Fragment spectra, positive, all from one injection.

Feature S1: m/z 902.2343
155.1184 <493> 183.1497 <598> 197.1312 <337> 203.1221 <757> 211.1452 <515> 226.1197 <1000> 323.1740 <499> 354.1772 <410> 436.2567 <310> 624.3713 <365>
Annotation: Low-mass fragments fit 155.1184 C8H15N2O+. It comes off at 319 s.

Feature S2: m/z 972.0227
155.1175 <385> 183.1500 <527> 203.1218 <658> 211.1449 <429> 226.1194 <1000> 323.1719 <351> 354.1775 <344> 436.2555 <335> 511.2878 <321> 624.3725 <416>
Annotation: Not annotated. It comes off at 312 s.

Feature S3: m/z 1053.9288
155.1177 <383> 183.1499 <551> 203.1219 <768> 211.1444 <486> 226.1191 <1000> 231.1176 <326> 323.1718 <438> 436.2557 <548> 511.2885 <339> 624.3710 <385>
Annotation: No annotation. It comes off at 319 s.

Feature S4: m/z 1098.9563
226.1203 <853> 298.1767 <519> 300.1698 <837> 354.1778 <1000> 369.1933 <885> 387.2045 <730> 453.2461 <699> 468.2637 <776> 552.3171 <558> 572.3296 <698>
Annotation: No confident match or formula. It comes off at 279 s.

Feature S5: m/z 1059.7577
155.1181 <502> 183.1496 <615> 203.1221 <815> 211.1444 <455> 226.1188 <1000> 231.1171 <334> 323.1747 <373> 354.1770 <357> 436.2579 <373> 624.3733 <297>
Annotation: Low-mass fragments fit 155.1181 C8H15N2O+. It comes off at 307 s.

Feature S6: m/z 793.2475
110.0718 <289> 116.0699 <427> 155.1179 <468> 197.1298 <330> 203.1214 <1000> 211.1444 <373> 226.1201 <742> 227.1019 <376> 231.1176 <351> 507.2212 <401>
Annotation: Not annotated. It comes off at 296 s.

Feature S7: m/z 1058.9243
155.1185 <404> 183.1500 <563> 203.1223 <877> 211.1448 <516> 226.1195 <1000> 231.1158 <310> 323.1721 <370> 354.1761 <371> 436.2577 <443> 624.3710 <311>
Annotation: Low-mass fragments fit 155.1185 C8H15N2O+. It comes off at 305 s.

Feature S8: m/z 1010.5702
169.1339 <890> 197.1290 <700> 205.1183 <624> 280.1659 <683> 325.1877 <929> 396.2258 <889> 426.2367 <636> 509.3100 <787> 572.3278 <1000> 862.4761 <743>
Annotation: Low-mass fragments fit 169.1339 C9H17N2O+. It comes off at 274 s.

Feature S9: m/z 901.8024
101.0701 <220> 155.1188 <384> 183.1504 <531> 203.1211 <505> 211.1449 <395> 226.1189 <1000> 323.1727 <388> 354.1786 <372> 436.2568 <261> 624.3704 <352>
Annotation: Low-mass fragments fit 155.1188 C8H15N2O+. It comes off at 310 s.

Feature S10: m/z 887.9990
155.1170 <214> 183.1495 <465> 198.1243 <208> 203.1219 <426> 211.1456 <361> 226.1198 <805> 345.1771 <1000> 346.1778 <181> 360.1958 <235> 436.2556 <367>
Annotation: No annotation. It comes off at 300 s.

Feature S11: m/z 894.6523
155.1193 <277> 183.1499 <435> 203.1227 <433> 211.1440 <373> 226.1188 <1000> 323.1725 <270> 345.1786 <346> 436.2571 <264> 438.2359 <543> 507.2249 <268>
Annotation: No annotation. It comes off at 301 s.

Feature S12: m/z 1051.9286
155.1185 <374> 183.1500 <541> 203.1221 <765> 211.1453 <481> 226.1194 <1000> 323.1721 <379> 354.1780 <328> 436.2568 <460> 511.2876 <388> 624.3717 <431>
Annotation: Low-mass fragments fit 155.1185 C8H15N2O+. It comes off at 314 s.

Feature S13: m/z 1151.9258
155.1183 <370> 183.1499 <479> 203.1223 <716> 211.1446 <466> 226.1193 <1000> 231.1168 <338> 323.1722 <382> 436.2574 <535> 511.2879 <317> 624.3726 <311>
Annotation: Low-mass fragments fit 155.1183 C8H15N2O+. It comes off at 309 s.

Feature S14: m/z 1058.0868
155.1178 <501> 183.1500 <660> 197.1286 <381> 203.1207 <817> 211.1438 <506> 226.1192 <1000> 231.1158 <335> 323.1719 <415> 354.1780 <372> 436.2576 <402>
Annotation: Not annotated. It comes off at 311 s.

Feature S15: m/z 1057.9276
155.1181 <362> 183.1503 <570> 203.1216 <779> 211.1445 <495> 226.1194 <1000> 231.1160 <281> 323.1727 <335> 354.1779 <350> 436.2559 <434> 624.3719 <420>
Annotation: Low-mass fragments fit 155.1181 C8H15N2O+. It comes off at 306 s.

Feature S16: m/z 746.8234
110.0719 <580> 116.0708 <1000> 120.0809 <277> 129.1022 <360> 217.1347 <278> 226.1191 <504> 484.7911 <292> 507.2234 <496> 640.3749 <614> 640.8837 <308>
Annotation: Low-mass fragments fit 120.0809 C8H10N+, 116.0708 C5H10NO2+. It comes off at 280 s.

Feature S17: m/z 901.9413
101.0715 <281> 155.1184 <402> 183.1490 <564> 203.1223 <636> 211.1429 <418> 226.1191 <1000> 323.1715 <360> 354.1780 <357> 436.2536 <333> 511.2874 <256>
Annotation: Low-mass fragments fit 155.1184 C8H15N2O+, 101.0715 C4H9N2O+. It comes off at 320 s.

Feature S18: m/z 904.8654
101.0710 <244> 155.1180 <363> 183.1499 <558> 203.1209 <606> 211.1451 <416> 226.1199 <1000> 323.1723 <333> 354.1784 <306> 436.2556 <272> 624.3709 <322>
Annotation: Low-mass fragments fit 155.1180 C8H15N2O+, 101.0710 C4H9N2O+. It comes off at 310 s.

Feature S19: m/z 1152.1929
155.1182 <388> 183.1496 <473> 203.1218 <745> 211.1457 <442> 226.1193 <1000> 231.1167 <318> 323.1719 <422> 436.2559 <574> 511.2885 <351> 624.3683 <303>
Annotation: Low-mass fragments fit 155.1182 C8H15N2O+. It comes off at 307 s.

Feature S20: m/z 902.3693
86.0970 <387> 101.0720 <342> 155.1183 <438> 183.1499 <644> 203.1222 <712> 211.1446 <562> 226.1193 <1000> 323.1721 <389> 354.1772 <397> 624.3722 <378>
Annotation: Low-mass fragments fit 155.1183 C8H15N2O+, 86.0970 C5H12N+. It comes off at 307 s.

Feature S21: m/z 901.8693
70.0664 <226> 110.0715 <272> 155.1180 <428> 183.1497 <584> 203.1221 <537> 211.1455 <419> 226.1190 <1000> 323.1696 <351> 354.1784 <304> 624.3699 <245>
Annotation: Low-mass fragments fit 155.1180 C8H15N2O+, 110.0715 C5H8N3+. It comes off at 319 s.

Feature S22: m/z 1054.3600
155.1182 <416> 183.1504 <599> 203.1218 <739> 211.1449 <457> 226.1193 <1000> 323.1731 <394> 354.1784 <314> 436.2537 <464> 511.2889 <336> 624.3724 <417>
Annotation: Low-mass fragments fit 155.1182 C8H15N2O+. It comes off at 317 s.

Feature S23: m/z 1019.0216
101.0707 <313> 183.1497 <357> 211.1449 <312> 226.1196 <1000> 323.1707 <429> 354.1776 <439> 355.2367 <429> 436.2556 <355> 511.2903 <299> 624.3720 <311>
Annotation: Low-mass fragments fit 101.0707 C4H9N2O+. It comes off at 291 s.

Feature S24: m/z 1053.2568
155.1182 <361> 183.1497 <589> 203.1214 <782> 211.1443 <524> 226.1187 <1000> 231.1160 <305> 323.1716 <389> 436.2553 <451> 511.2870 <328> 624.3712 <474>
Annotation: Low-mass fragments fit 155.1182 C8H15N2O+. It comes off at 304 s.

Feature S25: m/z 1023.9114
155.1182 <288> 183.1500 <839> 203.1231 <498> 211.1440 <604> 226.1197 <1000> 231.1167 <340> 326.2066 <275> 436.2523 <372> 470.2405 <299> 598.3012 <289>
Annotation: Low-mass fragments fit 155.1182 C8H15N2O+. It comes off at 304 s.

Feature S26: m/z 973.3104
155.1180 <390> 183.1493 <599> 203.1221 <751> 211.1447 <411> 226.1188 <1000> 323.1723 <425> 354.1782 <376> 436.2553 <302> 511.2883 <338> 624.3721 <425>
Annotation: Low-mass fragments fit 155.1180 C8H15N2O+. It comes off at 308 s.

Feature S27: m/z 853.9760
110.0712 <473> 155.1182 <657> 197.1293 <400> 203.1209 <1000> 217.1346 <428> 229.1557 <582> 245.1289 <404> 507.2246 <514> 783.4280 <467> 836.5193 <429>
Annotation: Low-mass fragments fit 155.1182 C8H15N2O+, 110.0712 C5H8N3+. It comes off at 283 s.

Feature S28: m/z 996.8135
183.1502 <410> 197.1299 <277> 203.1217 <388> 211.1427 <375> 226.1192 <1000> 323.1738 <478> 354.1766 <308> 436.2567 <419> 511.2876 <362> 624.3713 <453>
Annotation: No confident match or formula. It comes off at 309 s.

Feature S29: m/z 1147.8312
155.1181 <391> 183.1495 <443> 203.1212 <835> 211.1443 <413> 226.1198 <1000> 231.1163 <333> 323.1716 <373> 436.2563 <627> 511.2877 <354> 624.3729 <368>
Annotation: Low-mass fragments fit 155.1181 C8H15N2O+. It comes off at 314 s.

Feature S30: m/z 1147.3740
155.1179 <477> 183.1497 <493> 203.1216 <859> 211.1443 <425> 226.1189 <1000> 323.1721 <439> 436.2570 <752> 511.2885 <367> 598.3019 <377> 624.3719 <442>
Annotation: Unknown. It comes off at 316 s.

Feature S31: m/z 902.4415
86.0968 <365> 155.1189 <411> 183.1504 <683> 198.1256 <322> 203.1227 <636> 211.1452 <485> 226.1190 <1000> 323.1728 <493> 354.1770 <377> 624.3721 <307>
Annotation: Low-mass fragments fit 155.1189 C8H15N2O+, 86.0968 C5H12N+. It comes off at 312 s.

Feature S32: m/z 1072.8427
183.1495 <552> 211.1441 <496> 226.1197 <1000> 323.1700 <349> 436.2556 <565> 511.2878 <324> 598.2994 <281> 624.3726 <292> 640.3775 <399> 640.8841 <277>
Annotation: No annotation. It comes off at 304 s.

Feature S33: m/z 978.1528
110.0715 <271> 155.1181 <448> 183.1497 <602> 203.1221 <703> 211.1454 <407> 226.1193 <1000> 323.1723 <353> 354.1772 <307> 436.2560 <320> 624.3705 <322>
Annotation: Low-mass fragments fit 155.1181 C8H15N2O+, 110.0715 C5H8N3+. It comes off at 306 s.

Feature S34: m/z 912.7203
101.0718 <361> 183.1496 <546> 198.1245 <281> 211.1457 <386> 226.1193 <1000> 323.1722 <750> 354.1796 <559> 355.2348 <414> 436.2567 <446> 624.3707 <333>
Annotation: Low-mass fragments fit 101.0718 C4H9N2O+. It comes off at 290 s.

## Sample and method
Source: Homo sapiens
Acquired on: maXis
Preparation in this study: Milk extracted with ethanol; C18 reversed-phase UPLC on a Bruker maXis Impact, positive mode LC-MS/MS.
Study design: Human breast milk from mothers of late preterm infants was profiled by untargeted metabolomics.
Extract: ethanol
Method: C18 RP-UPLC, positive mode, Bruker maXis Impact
Material: breast milk
Clinical group: healthy
MassIVE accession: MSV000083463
